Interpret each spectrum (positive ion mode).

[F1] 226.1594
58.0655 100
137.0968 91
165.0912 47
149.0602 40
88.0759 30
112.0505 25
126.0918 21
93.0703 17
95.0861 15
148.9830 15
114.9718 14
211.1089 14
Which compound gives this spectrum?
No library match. Formula: undetermined. By mass alone: 95.0861 C7H11+, 93.0703 C7H9+. Eluted at 10.4 min.

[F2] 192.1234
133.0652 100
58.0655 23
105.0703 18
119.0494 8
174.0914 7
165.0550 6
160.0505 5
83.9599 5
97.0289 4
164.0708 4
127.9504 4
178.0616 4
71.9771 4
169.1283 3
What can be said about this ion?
Tentative composition C8H18NO4+. The call may need more than this one scan. Eluted at 10.5 min.

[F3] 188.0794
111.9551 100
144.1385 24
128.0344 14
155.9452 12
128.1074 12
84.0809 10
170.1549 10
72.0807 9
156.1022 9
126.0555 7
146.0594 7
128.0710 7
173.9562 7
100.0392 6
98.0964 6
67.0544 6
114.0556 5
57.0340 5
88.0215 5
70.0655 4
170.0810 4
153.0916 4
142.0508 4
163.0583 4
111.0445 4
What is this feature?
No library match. Formula: undetermined. By mass alone: 128.0710 C6H10NO2+, 128.0344 C5H6NO3+, 126.0555 C6H8NO2+, 114.0556 C5H8NO2+, 84.0809 C5H10N+, 72.0807 C4H10N+, 67.0544 C5H7+, 57.0340 C3H5O+. Eluted at 10.6 min.

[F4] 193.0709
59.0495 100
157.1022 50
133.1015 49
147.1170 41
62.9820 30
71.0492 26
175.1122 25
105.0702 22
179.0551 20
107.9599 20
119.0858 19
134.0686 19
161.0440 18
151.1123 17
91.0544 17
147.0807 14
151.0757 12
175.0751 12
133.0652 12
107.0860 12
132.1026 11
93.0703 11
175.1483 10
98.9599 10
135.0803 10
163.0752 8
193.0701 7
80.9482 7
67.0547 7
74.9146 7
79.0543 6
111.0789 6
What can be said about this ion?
C7H13O6+; most likely C7H12O6 as [M+H]+. No structure assigned. Much of the strong signal is not assigned to this ion. Eluted at 10.6 min.

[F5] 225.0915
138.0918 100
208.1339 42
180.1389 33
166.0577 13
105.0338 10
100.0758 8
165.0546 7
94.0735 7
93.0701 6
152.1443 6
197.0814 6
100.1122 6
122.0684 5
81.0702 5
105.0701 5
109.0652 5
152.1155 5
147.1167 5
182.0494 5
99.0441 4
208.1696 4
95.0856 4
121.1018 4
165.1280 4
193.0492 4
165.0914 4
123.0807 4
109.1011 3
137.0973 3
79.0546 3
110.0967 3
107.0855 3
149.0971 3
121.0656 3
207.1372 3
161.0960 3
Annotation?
Tentative composition C15H13O2+. The call may need more than this one scan. Much of the strong signal is not assigned to this ion. Eluted at 10.7 min.

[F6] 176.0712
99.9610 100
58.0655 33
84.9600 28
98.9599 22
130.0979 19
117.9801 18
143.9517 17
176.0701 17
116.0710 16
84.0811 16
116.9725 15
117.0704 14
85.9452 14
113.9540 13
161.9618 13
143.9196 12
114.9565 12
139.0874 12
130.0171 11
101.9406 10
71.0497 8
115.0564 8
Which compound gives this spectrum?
Tentative composition C10H10NO2+. This scan alone may not settle the call. Much of the strong signal is not assigned to this ion. Eluted at 10.7 min.

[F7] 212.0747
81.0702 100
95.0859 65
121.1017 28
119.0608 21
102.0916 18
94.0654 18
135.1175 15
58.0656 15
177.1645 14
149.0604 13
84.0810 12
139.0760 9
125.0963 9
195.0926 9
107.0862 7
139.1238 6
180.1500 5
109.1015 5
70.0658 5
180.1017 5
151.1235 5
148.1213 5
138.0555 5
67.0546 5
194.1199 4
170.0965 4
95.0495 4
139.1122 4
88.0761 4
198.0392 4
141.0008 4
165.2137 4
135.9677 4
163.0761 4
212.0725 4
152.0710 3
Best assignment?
Tentative composition C10H14NO2S+. The call may need more than this one scan. Eluted at 10.7 min.
Assigned peaks: 58.0656: C3H8N+ loss of C7H6O2S; 67.0546: C5H7+ loss of C5H7NO2S; 70.0658: C4H8N+ loss of C6H6O2S; 81.0702: C6H9+ loss of C4H5NO2S; 84.0810: C5H10N+ loss of C5H4O2S; 88.0761: C4H10NO+ loss of C6H4OS; 94.0654: C6H8N+ loss of C4H6O2S; 95.0495: C6H7O+ loss of C4H7NOS; 95.0859: C7H11+ loss of C3H3NO2S; 107.0862: C8H11+ loss of C2H3NO2S; 109.1015: C8H13+ loss of C2HNO2S; 121.1017: C9H13+ loss of CHNO2S; 125.0963: C8H13O+ loss of C2HNOS; 138.0555: C7H8NO2+ loss of C3H6S; 139.0760: C8H11O2+ loss of C2H3NS; 149.0604: C9H9O2+ loss of CH5NS; 180.1017: C10H14NO2+ loss of S; 212.0725: C10H14NO2S+ precursor
Chance of each structure for C10H13NO2S [M+H]+: 1-(benzenesulfonyl)pyrrolidine, O=S(=O)(c1ccccc1)N1CCCC1 0.54; none of these 0.46

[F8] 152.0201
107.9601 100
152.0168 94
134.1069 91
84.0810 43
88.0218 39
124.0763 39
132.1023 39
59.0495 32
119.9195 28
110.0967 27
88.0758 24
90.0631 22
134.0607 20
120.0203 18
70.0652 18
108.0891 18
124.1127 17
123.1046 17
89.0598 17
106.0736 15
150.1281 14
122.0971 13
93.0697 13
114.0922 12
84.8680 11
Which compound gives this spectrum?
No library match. Formula: undetermined. Eluted at 10.8 min.

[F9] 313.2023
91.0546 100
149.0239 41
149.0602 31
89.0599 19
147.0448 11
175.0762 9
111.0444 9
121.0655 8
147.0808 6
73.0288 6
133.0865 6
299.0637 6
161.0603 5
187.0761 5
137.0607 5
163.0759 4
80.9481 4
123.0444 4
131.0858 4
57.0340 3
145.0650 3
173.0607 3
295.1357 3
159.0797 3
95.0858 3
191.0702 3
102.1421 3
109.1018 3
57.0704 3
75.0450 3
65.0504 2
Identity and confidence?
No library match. Formula: undetermined. By mass alone: 133.0865 C6H13O3+, 121.0655 C8H9O+, 111.0444 C6H7O2+, 91.0546 C7H7+, 89.0599 C4H9O2+, 73.0288 C3H5O2+. Eluted at 10.9 min.

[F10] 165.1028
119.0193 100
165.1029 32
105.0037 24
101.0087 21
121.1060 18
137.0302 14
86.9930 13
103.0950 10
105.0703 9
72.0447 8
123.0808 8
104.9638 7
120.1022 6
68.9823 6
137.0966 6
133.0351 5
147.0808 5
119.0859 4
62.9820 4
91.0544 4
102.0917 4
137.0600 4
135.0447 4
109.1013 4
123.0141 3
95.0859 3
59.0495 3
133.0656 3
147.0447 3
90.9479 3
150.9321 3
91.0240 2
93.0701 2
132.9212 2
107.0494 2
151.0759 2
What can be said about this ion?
Ion formula C9H13N2O+; adduct and structure open. This scan alone may not settle the call. Eluted at 10.9 min.

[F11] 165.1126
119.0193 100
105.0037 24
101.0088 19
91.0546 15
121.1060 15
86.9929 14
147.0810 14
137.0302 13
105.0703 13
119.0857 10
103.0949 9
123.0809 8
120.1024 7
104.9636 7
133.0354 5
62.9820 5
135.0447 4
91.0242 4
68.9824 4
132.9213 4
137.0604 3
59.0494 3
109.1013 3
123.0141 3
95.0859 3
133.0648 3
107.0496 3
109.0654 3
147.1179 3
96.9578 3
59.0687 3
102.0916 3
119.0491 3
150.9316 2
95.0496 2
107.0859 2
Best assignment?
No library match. Formula: undetermined. By mass alone: 120.1024 C5H14NO2+. Eluted at 11.0 min.

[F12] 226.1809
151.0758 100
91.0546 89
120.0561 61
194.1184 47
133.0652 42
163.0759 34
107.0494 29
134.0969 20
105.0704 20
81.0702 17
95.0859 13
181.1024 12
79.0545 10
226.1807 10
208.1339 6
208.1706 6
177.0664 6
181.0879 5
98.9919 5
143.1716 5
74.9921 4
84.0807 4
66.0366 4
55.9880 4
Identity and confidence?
Tentative composition C13H24NO2+. The call may need more than this one scan. Eluted at 11.0 min.

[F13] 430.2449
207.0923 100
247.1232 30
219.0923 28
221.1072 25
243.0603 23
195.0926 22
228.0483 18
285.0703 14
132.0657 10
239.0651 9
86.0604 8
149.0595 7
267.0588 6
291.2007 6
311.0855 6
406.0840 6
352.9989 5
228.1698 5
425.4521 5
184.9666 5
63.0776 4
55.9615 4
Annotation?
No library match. Formula: undetermined. By mass alone: 132.0657 C5H10NO3+, 86.0604 C4H8NO+. Eluted at 11.1 min.

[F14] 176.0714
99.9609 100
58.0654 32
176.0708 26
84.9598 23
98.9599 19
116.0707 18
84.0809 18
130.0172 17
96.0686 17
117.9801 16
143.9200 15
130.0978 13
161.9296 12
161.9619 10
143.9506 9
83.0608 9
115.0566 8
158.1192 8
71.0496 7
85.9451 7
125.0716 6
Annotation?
Tentative composition C10H10NO2+. The call may need more than this one scan. Much of the strong signal is not assigned to this ion. Eluted at 11.2 min.

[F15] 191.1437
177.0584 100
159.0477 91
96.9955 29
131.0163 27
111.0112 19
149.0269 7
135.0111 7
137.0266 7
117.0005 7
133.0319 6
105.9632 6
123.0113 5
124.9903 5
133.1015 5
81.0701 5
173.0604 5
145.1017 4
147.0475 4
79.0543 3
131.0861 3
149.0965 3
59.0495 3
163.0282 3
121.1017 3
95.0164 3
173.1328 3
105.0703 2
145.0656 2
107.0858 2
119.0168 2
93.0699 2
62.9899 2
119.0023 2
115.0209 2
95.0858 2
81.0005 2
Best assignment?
Tentative composition C13H19O+. Much of the strong signal is not assigned to this ion. Eluted at 11.2 min.

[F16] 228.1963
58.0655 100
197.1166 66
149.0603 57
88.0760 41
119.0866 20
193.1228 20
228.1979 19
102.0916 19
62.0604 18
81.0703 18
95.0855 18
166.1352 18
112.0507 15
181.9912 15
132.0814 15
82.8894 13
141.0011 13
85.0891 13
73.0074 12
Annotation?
Tentative composition C13H26NO2+. Eluted at 11.2 min.
Assigned peaks: 58.0655: C3H8N+ loss of C10H18O2; 62.0604: C2H8NO+ loss of C11H18O; 81.0703: C6H9+ loss of C7H17NO2; 88.0760: C4H10NO+ loss of C9H16O; 95.0855: C7H11+ loss of C6H15NO2; 102.0916: C5H12NO+ loss of C8H14O; 119.0866: C9H11+ loss of C4H15NO2; 228.1979: C13H26NO2+ precursor

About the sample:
Acquired on: Q Exactive
Preparation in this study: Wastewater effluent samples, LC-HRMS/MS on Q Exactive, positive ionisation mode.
Run details: material: wastewater effluent; method: positive mode LC-MS/MS Q Exactive
Dataset: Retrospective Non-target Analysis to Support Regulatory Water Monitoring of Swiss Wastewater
